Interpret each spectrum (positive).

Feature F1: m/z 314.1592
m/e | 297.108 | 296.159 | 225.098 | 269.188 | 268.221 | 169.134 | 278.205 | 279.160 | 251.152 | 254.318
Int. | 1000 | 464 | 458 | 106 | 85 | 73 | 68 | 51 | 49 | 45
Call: Tentative composition C15H24NO6+. This scan alone may not settle the call. Much of the strong signal is not assigned to this ion. Retention time: 224 s.

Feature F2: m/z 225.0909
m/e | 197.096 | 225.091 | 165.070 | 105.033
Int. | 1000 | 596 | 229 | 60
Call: Tentatively methyl 2-hydroxy-2,2-diphenylacetate, COC(=O)C(O)(c1ccccc1)c1ccccc1 (C15H14O3, [M+H-H2O]+). Retention time: 264 s.
Fragment ions: m/z 105.033 C7H5O+ (loss of C8H8O); m/z 165.070 C13H9+ (loss of C2H4O2); m/z 197.096 C14H13O+ (loss of CO); m/z 225.091 precursor
Possible structures for C15H14O3 [M+H-H2O]+ (probability): 69% methyl 2-hydroxy-2,2-diphenylacetate, COC(=O)C(O)(c1ccccc1)c1ccccc1; 31% other

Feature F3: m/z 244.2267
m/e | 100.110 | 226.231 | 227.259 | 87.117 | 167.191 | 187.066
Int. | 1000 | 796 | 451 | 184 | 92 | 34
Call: Tentative composition C14H30NO2+. This scan alone may not settle the call. Retention time: 245 s.

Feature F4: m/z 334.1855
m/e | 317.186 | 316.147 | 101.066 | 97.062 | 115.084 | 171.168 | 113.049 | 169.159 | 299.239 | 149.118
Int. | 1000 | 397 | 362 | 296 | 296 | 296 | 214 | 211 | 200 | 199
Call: Composition C15H28NO7+; not identified further. This scan alone may not settle the call. Retention time: 182 s.

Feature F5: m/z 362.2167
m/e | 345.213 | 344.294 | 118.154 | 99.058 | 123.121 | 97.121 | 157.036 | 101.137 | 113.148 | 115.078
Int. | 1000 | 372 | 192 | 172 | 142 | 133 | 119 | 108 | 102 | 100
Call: Composition C17H32NO7+; not identified further. This scan alone may not settle the call. Retention time: 242 s.

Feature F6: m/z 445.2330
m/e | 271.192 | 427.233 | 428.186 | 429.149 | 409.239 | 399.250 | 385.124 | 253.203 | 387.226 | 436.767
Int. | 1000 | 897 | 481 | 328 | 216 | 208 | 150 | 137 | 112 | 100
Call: Tentative composition C24H33N2O6+. This scan alone may not settle the call. Retention time: 216 s.

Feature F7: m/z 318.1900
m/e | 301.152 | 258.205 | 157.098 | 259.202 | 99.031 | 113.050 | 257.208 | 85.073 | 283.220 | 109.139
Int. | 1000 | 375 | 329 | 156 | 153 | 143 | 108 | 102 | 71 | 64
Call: Composition C15H28NO6+; not identified further. This scan alone may not settle the call. Retention time: 208 s.

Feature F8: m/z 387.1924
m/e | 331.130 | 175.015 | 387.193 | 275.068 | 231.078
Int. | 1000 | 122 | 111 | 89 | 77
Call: Mass differences fit C4H8 to 331.130. Ranked ion formulas (unconfirmed): C19H32O6P+, score 0.56; C24H28NaO3+, score 0.09. If right, neutral C19H31O6P, [M+H]+. Under C19H32O6P+: main product ions: 331.130 C15H24O6P+, 275.068 C11H16O6P+, 231.078 C10H16O4P+, 175.015 C6H8O4P+. Retention time: 245 s.

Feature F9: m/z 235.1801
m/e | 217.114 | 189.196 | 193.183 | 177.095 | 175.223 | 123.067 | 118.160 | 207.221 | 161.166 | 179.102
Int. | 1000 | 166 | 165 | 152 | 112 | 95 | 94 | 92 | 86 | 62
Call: Tentative composition C14H23N2O+. This scan alone may not settle the call. Much of the strong signal is not assigned to this ion. Retention time: 257 s.

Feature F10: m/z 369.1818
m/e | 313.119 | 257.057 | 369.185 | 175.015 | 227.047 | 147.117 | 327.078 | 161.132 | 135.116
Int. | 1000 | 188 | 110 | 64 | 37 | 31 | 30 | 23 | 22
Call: Tentative composition C21H25N2O4+. This scan alone may not settle the call. Retention time: 296 s.

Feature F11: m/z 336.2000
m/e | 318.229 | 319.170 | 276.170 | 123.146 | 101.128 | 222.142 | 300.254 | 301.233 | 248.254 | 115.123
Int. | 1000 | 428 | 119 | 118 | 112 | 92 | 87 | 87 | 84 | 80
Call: Tentative composition C15H30NO7+. This scan alone may not settle the call. Retention time: 210 s.

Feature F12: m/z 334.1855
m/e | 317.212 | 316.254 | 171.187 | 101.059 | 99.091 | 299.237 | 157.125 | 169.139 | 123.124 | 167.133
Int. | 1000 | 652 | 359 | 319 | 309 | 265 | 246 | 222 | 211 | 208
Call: Composition C15H28NO7+; not identified further. This scan alone may not settle the call. Much of the strong signal is not assigned to this ion. Retention time: 258 s.

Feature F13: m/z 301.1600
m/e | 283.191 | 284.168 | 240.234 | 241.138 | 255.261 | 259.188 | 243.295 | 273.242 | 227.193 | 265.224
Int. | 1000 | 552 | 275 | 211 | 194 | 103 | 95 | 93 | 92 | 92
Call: Mass differences fit C2H4O2 to 241.138. Retention time: 238 s.

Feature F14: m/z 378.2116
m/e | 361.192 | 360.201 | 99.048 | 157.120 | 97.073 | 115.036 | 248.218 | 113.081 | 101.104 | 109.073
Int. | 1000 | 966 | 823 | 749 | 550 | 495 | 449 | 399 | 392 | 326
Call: Mass differences fit H2O to 360.201. Retention time: 242 s.

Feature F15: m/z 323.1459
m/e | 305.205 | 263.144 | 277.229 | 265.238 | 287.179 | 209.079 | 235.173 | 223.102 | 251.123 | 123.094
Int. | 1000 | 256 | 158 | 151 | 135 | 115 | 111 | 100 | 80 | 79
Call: Composition C15H24NaO6+; not identified further. Another ion of the same compound would help confirm this. Retention time: 223 s.

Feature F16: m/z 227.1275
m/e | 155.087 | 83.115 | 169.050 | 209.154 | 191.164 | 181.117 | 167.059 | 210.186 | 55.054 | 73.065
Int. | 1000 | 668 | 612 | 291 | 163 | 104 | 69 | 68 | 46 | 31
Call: Composition C12H19O4+; not identified further. This scan alone may not settle the call. Much of the strong signal is not assigned to this ion. Retention time: 252 s.

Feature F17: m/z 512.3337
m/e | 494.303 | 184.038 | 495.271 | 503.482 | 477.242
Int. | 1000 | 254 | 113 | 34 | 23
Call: Composition C24H51NO8P+; not identified further. This scan alone may not settle the call. Retention time: 225 s.

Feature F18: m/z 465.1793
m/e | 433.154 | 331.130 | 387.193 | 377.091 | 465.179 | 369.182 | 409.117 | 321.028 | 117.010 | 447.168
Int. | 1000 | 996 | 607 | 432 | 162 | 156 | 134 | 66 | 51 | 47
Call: Mass differences fit CH4O to 433.154, C4H8 to 409.117. Ranked ion formulas (unconfirmed): C20H35O8P2+, score 0.66. If right, neutral C20H34O8P2, [M+H]+. Under C20H35O8P2+: assigned ions: 447.168 C20H33O7P2+, 433.154 C19H31O7P2+, 409.117 C16H27O8P2+, 377.091 C15H23O7P2+, 369.182 C19H30O5P+, 321.028 C11H15O7P2+. Retention time: 241 s.

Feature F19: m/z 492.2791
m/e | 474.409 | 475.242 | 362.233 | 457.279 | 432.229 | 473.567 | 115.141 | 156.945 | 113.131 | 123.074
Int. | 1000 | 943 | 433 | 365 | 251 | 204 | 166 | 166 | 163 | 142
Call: Composition C23H42NO10+; not identified further. This scan alone may not settle the call. Retention time: 213 s.

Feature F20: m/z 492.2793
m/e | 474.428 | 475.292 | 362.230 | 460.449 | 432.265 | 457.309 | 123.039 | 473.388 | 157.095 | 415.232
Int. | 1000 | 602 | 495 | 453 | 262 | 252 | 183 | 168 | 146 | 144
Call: Composition C23H42NO10+; not identified further. This scan alone may not settle the call. Much of the strong signal is not assigned to this ion. Retention time: 187 s.

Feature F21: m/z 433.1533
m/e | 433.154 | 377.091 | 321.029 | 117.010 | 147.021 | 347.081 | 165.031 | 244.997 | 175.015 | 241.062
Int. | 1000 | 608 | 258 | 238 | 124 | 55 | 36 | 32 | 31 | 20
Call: Tentative composition C19H31O7P2+. Retention time: 265 s.
Fragment ions: m/z 147.021 C5H8O3P+; m/z 165.031 C5H10O4P+; m/z 175.015 C6H8O4P+; m/z 244.997 C5H11O7P2+ (loss of C14H20); m/z 321.029 C11H15O7P2+ (loss of C8H16); m/z 347.081 C14H21O6P2+ (loss of C5H10O); m/z 377.091 C15H23O7P2+ (loss of C4H8); m/z 433.154 precursor
Possible structures for C19H30O7P2 [M+H]+ (probability): 16% CC(C)(C)c1ccc(OP2(=O)OCC3(COP(=O)(O)C3)CO2)c(C(C)(C)C)c1 (in silico); 84% other

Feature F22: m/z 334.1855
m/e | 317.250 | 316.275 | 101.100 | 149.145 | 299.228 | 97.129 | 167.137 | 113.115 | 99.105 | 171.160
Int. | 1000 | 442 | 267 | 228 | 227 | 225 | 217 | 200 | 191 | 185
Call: Composition C15H28NO7+; not identified further. This scan alone may not settle the call. Much of the strong signal is not assigned to this ion. Retention time: 228 s.

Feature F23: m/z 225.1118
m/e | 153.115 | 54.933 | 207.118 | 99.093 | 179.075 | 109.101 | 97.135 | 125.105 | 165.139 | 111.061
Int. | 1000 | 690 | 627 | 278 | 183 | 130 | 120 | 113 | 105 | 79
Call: Composition C12H17O4+; not identified further. This scan alone may not settle the call. Much of the strong signal is not assigned to this ion. Retention time: 222 s.

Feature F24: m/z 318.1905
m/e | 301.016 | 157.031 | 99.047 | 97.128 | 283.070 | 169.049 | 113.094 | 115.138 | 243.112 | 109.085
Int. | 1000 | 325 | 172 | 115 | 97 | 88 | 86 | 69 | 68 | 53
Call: Composition C15H28NO6+; not identified further. This scan alone may not settle the call. Much of the strong signal is not assigned to this ion. Retention time: 243 s.

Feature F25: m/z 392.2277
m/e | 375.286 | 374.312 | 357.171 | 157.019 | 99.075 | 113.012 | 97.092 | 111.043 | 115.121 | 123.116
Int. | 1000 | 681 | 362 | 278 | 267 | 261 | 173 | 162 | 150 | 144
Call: Tentative composition C18H34NO8+. This scan alone may not settle the call. Much of the strong signal is not assigned to this ion. Retention time: 236 s.

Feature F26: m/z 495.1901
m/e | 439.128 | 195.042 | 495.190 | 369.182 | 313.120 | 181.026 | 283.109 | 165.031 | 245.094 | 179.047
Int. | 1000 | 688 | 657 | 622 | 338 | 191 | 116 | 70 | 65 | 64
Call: Mass differences fit C4H8 to 439.128. Ranked ion formulas (unconfirmed): C21H37O9P2+, score 0.80. If right, neutral C21H36O9P2, [M+H]+. Under C21H37O9P2+: main product ions: 439.128 C17H29O9P2+, 369.182 C19H30O5P+, 313.120 C15H22O5P+, 283.109 C14H20O4P+, 245.094 C11H18O4P+, 195.042 C6H12O5P+, 181.026 C5H10O5P+, 179.047 C6H12O4P+, 165.031 C5H10O4P+. Retention time: 276 s.

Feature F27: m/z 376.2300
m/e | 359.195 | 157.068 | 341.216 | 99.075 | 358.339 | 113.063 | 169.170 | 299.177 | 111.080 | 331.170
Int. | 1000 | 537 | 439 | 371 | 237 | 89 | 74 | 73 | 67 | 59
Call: Low-mass fragments fit 169.170 C10H21N2+, 111.080 C7H11O+. Retention time: 209 s.

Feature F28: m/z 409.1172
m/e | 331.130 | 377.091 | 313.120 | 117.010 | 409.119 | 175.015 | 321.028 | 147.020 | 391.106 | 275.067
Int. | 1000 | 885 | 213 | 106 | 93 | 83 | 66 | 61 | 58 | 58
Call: Likely metal adduct ion. Retention time: 254 s.

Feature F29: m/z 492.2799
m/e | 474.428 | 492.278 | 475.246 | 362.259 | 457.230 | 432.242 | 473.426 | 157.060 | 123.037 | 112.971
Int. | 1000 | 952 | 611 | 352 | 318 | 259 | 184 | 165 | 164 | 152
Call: Composition C23H42NO10+; not identified further. This scan alone may not settle the call. Retention time: 239 s.

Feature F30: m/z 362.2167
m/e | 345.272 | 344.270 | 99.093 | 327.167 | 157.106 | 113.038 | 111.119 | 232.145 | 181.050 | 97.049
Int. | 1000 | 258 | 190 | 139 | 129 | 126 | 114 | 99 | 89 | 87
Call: Composition C17H32NO7+; not identified further. This scan alone may not settle the call. Much of the strong signal is not assigned to this ion. Retention time: 208 s.

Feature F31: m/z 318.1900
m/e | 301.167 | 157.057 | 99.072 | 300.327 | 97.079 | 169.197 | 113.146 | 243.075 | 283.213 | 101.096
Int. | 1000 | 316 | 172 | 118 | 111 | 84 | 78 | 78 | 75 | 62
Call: Composition C15H28NO6+; not identified further. This scan alone may not settle the call. Retention time: 269 s.

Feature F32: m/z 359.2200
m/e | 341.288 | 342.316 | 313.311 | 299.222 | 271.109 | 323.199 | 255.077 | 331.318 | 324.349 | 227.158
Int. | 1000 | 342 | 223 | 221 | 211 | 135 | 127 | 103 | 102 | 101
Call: Composition C22H31O4+; not identified further. This scan alone may not settle the call. Retention time: 229 s.

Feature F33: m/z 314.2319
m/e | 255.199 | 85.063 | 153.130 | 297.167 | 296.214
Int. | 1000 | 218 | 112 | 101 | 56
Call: Composition C17H32NO4+; not identified further. This scan alone may not settle the call. Retention time: 190 s.

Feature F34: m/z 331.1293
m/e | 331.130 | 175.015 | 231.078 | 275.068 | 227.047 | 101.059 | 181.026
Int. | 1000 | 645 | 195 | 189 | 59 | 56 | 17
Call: Tentative composition C15H24O6P+. Retention time: 249 s.
Fragment ions: m/z 101.059 C5H9O2+; m/z 175.015 C6H8O4P+ (loss of C9H16O2); m/z 227.047 C10H12O4P+ (loss of C5H12O2); m/z 231.078 C10H16O4P+ (loss of C5H8O2); m/z 275.068 C11H16O6P+ (loss of C4H8); m/z 331.130 precursor
Possible structures for C15H23O6P [M+H]+ (probability): 15% CCCCOP(=O)(OCC1(CO)COC1)Oc1ccccc1 (in silico); 85% other

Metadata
Instrument: LTQ Velos ETD
Preparation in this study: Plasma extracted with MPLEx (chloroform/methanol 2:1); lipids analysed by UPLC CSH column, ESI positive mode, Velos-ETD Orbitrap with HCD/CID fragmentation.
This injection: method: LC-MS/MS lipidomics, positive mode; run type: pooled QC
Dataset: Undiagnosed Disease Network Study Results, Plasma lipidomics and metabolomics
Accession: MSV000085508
